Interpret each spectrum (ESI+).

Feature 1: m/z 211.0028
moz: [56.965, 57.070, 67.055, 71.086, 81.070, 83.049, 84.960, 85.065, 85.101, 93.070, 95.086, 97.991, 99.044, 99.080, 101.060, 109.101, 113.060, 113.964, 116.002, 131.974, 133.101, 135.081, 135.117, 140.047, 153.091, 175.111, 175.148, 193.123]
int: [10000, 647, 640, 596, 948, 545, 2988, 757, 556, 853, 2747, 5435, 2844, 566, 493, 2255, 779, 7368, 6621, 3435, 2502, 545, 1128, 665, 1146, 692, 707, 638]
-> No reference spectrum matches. Formula: undetermined. tR 8.8 min.

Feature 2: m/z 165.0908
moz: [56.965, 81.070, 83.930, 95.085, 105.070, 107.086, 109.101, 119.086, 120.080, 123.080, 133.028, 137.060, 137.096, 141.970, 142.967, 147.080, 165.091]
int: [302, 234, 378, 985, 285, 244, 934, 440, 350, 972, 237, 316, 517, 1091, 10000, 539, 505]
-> The ion is C10H13O2+. Much of the strong signal is not assigned to this ion. tR 8.8 min.

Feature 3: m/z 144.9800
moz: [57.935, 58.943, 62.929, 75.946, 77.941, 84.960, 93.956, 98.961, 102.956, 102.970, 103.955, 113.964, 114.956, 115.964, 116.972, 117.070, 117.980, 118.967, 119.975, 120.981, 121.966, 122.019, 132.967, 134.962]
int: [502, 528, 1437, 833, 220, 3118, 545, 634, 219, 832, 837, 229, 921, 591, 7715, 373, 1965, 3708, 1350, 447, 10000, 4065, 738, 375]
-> Likely inorganic or metal-containing ion. tR 8.9 min.

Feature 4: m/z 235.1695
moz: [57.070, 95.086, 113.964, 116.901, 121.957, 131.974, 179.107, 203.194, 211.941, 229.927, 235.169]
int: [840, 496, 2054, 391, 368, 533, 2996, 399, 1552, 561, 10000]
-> Tentatively 3,5-Ditert-butyl-4-hydroxybenzaldehyde, CC(C)(C)c1cc(C=O)cc(C(C)(C)C)c1O or a related isomer (C15H22O2, [M+H]+). tR 8.9 min.

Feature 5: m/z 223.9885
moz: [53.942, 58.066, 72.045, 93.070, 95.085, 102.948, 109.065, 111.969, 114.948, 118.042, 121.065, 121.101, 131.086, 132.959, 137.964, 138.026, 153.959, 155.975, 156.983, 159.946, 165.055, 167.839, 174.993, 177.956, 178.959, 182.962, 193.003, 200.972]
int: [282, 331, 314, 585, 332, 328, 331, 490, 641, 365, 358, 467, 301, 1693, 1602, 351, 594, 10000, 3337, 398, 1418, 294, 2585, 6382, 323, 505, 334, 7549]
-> Likely inorganic or metal-containing ion. tR 8.9 min.

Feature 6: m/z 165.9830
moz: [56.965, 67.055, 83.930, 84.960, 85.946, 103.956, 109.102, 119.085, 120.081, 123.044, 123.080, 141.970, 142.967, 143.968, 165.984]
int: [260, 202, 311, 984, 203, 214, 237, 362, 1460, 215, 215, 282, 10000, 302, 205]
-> Likely inorganic or metal-containing ion. tR 8.9 min.

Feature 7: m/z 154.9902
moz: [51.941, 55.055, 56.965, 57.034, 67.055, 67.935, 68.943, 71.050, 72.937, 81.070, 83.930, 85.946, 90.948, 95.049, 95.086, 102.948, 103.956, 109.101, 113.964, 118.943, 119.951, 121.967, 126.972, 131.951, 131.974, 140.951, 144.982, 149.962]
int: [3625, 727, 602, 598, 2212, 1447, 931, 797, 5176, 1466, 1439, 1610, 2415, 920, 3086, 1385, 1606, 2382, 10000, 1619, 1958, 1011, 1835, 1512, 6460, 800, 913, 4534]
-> Likely inorganic or metal-containing ion. tR 8.9 min.

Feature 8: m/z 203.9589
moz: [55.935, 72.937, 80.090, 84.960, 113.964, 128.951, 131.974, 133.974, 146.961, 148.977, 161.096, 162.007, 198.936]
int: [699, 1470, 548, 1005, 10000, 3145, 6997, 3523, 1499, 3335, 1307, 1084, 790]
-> Likely inorganic or metal-containing ion. tR 8.9 min.

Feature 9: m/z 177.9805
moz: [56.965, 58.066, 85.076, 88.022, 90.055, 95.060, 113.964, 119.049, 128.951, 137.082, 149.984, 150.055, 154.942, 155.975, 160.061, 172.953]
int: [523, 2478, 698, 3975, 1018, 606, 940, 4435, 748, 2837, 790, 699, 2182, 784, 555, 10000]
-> Reads as iron adduct ion (FeC3H8NO4+). tR 8.9 min.

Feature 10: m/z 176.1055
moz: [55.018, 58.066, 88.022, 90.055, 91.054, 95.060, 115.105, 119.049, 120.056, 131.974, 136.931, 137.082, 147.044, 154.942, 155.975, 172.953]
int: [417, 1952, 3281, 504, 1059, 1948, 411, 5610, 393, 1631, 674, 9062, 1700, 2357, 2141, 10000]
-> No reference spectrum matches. Formula: undetermined. Fragments with one fitting formula: 91.054 C7H7+, 58.066 C3H8N+. tR 8.9 min.

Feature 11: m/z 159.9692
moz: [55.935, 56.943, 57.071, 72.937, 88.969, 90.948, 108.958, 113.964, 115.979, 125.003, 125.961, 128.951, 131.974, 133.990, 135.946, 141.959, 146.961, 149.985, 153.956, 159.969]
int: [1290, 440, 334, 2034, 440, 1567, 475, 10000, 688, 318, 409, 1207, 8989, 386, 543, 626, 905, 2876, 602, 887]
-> Likely inorganic or metal-containing ion. tR 8.9 min.

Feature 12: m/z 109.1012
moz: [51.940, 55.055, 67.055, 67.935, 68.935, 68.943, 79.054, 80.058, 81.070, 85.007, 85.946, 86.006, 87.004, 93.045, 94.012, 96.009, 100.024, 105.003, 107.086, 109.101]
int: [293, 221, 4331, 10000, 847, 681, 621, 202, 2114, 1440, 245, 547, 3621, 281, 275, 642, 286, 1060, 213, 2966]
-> The ion is C8H13+. Much of the strong signal is not assigned to this ion. tR 8.9 min.

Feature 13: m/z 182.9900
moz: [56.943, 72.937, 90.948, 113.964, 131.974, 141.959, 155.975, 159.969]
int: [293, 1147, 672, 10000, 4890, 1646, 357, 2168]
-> Likely inorganic or metal-containing ion. tR 8.9 min.

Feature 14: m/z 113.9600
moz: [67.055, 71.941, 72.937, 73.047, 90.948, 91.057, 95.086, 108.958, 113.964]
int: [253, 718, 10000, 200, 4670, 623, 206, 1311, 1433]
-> Likely inorganic or metal-containing ion. A better scan would help confirm this. tR 8.9 min.

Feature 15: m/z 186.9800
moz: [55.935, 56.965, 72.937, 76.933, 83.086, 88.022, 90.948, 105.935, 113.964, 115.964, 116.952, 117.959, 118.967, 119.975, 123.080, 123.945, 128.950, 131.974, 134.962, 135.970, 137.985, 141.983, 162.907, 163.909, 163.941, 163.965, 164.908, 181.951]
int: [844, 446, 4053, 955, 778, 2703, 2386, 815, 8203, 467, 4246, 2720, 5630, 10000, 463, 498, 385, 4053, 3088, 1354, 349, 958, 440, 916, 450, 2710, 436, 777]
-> Likely inorganic or metal-containing ion. tR 9.0 min.

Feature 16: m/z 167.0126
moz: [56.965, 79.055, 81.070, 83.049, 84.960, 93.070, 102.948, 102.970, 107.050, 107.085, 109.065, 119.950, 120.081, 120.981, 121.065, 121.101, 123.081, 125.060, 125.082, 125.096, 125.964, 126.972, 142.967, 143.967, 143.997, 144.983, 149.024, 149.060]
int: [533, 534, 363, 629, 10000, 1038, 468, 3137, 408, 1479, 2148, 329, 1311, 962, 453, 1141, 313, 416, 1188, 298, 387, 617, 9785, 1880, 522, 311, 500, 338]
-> Likely inorganic or metal-containing ion. A better scan would help confirm this. tR 9.0 min.

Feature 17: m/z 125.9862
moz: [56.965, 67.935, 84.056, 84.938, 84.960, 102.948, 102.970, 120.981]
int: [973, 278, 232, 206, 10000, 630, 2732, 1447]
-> Likely inorganic or metal-containing ion. tR 9.0 min.

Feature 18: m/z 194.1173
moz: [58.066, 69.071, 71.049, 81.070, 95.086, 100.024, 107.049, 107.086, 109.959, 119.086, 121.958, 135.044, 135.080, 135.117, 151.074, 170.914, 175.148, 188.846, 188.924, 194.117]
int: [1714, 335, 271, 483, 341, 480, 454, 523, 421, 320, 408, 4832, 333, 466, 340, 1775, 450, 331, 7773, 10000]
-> The ion is C11H16NO2+. tR 9.0 min.

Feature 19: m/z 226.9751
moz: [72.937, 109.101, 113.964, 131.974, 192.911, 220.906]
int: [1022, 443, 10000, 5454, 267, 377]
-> Reads as iron adduct ion (FeC6H7N2O4+). tR 9.0 min.

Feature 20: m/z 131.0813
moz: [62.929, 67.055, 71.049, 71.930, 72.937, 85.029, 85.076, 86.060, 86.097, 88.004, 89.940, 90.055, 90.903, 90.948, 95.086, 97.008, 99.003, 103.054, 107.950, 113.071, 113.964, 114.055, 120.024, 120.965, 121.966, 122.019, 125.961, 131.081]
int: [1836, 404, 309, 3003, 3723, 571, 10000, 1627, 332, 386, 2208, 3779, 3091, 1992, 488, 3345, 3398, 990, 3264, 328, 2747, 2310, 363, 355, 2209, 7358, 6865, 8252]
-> The ion is C5H11N2O2+. Much of the strong signal is not assigned to this ion. tR 9.0 min.

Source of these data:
Organism or sample type: Homo sapiens
Acquired on: Q Exactive
This injection: material: oral cavity; clinical group: healthy; extract: ethanol-water (9:1); method: C18 positive ESI, Q Exactive
Study: Amerindians UrbanizationGradient
Keywords: feces, urine, skin, urban
MassIVE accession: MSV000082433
